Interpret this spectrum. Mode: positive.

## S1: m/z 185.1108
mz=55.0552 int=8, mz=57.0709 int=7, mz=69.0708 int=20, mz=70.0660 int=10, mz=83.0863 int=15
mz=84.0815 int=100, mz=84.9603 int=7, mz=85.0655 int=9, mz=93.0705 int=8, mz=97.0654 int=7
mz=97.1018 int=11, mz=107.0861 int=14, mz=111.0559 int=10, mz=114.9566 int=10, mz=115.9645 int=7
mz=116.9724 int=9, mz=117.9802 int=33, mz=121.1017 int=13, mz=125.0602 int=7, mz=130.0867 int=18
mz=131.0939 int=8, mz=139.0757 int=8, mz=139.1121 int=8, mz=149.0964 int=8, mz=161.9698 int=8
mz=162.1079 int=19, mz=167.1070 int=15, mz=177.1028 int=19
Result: Low-mass fragments fit 121.1017 C9H13+, 107.0861 C8H11+, 97.1018 C7H13+, 93.0705 C7H9+, 84.0815 C5H10N+, 83.0863 C6H11+, 70.0660 C4H8N+, 69.0708 C5H9+, 57.0709 C4H9+, 55.0552 C4H7+. It comes off at 467 s.

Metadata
Sample origin: Mus musculus
Acquired on: Q-Exactive
Study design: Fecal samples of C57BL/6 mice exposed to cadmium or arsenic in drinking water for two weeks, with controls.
Method: nanoLC Q-Exactive positive DDA
Medium: drinking water
Strain: C57BL/6
Time: 2 weeks exposure
Material: feces
Title: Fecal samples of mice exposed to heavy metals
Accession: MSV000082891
